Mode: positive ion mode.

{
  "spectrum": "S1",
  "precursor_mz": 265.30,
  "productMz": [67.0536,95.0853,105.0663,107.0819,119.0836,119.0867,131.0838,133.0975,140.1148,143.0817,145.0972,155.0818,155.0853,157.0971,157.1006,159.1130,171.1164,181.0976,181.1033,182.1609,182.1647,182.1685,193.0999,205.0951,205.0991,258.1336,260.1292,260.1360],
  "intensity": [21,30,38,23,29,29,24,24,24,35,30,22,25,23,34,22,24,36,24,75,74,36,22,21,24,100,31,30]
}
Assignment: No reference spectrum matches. Formula: undetermined. Retention time: 1660 s.

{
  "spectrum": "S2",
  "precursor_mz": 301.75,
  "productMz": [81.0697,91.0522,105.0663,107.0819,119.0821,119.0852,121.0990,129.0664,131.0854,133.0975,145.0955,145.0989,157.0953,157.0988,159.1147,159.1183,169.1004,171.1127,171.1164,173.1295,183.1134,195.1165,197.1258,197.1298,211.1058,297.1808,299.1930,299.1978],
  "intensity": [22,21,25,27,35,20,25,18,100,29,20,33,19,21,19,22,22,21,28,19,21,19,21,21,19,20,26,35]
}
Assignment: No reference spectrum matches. Formula: undetermined. By mass alone: 81.0697 C6H9+. Retention time: 1660 s.

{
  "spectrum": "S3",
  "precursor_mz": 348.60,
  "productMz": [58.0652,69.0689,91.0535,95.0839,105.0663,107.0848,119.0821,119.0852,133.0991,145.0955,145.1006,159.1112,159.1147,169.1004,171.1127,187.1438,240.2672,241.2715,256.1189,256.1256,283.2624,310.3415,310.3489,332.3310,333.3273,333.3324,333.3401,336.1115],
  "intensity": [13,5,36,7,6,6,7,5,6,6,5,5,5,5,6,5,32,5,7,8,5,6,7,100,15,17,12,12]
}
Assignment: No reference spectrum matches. Formula: undetermined. By mass alone: 119.0852 C9H11+, 105.0663 C3H9N2O2+, 58.0652 C3H8N+. Retention time: 1660 s.

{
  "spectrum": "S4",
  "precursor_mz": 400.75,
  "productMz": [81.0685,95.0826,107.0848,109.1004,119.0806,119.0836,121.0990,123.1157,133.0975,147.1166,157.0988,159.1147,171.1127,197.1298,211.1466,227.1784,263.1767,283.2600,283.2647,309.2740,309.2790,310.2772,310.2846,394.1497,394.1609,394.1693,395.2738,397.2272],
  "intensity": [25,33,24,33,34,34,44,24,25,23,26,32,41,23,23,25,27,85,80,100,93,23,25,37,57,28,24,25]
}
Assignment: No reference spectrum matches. Formula: undetermined. By mass alone: 171.1127 C8H15N2O2+, 147.1166 C11H15+. Retention time: 1660 s.

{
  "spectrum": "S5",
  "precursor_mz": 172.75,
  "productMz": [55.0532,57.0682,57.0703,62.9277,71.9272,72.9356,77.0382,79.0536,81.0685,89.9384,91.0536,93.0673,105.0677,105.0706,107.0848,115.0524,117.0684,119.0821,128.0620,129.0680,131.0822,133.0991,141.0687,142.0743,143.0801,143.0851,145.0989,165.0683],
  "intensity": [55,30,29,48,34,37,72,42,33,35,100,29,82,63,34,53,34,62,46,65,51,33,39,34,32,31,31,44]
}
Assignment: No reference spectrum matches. Formula: undetermined. Retention time: 1660 s.

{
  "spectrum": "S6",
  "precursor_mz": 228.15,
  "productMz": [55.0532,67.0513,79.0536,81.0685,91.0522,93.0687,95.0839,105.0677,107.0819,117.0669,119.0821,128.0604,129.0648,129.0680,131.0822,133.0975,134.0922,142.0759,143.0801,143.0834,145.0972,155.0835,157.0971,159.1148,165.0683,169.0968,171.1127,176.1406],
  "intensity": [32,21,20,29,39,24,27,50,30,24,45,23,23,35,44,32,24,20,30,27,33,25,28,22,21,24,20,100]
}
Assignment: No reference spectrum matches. Formula: undetermined. By mass alone: 107.0819 C3H11N2O2+. Retention time: 1661 s.

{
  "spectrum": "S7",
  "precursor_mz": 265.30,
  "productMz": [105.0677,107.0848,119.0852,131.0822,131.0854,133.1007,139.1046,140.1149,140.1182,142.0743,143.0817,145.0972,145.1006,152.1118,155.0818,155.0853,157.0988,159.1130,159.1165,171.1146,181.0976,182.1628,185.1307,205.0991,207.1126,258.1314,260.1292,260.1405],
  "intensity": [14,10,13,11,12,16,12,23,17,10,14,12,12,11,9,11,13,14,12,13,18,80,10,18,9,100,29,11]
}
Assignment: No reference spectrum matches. Formula: undetermined. Retention time: 1661 s.

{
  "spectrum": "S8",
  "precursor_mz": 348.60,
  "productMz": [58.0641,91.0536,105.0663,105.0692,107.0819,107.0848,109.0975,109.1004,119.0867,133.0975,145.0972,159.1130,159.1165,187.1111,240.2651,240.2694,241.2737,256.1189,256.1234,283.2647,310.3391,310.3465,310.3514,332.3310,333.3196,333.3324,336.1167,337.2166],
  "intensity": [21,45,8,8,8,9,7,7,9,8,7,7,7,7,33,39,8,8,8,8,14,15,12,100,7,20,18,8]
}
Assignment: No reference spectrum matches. Formula: undetermined. By mass alone: 107.0819 C3H11N2O2+, 105.0663 C3H9N2O2+. Retention time: 1661 s.

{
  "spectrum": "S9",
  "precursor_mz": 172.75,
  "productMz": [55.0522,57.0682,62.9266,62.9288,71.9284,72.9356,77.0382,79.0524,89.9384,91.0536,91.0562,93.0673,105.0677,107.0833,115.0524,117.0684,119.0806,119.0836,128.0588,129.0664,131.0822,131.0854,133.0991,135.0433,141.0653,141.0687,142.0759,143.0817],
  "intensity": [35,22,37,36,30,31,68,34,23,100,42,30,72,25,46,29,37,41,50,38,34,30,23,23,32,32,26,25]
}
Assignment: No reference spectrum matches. Formula: undetermined. Retention time: 1661 s.

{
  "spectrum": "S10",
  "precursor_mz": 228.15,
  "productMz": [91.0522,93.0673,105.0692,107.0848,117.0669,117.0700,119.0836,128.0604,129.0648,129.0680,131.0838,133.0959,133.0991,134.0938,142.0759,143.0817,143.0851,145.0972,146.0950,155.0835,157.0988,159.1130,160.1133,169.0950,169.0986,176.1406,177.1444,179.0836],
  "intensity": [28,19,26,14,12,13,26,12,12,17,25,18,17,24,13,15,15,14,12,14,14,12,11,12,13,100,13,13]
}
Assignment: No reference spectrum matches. Formula: undetermined. By mass alone: 117.0700 C9H9+. Retention time: 1661 s.

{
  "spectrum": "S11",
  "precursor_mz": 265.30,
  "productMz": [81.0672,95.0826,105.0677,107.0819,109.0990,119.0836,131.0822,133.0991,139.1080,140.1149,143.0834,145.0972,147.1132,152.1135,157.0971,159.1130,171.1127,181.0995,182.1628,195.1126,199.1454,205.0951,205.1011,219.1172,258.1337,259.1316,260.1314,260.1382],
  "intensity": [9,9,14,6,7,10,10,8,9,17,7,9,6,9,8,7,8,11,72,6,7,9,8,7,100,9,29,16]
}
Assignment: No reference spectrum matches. Formula: undetermined. Retention time: 1661 s.

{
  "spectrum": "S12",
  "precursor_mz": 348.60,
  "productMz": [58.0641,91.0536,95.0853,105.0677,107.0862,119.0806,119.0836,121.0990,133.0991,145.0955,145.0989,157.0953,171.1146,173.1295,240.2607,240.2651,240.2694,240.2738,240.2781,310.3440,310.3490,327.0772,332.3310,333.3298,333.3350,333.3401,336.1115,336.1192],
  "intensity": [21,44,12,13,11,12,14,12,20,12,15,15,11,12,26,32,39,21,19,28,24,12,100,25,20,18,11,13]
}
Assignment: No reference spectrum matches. Formula: undetermined. By mass alone: 95.0853 C7H11+. Retention time: 1661 s.

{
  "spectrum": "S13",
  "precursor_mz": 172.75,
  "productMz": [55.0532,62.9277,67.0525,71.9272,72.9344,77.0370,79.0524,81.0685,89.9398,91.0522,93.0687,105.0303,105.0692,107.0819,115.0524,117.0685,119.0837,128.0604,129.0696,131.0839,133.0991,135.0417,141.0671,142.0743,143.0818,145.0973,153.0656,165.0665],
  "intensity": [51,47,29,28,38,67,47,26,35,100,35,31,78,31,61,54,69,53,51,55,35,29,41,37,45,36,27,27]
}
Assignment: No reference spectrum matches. Formula: undetermined. Retention time: 1662 s.

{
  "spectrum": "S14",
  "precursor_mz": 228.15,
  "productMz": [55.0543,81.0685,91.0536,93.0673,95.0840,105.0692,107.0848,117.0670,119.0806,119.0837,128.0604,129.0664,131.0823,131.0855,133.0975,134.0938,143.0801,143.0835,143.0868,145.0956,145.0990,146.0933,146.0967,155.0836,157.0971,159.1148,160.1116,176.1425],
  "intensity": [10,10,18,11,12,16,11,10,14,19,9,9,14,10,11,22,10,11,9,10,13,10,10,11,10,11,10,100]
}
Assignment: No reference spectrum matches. Formula: undetermined. By mass alone: 146.0967 C10H12N+, 55.0543 C4H7+. Retention time: 1662 s.

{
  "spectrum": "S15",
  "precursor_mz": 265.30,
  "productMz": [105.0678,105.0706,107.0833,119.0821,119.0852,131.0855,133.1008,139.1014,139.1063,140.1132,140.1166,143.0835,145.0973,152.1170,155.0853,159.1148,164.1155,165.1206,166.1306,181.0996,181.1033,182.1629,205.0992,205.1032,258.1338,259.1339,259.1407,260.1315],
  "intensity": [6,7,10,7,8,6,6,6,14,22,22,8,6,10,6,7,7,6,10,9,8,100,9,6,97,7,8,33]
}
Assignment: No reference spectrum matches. Formula: undetermined. Retention time: 1662 s.

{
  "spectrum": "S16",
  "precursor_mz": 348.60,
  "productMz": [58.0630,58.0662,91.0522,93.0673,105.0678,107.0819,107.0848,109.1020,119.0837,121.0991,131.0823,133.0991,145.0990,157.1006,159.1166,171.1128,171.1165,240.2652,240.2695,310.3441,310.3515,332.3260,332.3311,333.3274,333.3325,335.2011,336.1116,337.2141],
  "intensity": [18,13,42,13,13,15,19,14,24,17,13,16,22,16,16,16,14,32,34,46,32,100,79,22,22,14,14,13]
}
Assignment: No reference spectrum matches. Formula: undetermined. By mass alone: 107.0819 C3H11N2O2+. Retention time: 1662 s.

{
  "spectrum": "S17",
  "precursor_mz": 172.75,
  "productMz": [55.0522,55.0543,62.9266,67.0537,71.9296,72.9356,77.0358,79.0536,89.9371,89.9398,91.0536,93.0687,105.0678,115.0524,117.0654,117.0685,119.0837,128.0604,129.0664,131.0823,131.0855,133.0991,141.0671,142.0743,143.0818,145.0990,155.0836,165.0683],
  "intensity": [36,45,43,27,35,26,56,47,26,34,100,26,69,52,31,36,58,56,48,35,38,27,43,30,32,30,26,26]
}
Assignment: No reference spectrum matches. Formula: undetermined. Retention time: 1663 s.

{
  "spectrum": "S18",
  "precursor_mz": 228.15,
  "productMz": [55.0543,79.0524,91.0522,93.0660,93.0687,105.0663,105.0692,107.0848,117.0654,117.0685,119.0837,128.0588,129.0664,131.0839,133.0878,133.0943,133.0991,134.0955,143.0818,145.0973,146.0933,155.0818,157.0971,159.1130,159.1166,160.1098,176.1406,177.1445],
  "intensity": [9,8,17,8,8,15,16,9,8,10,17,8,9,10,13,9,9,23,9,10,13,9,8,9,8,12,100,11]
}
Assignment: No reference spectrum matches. Formula: undetermined. By mass alone: 159.1166 C12H15+, 55.0543 C4H7+. Retention time: 1663 s.

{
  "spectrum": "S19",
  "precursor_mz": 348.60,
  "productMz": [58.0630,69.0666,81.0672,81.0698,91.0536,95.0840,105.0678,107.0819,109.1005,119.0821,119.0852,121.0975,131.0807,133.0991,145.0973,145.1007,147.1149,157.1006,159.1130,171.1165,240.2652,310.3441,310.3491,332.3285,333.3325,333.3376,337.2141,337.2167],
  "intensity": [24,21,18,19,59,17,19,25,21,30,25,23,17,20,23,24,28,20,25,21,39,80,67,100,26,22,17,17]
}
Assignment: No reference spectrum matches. Formula: undetermined. By mass alone: 121.0975 C4H13N2O2+, 119.0852 C9H11+, 107.0819 C3H11N2O2+. Retention time: 1663 s.

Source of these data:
Species named by the depositors: Water
Method: in-house method, reversed-phase LC-HRMS
Material: river water passive sampler extract
Keywords: Network
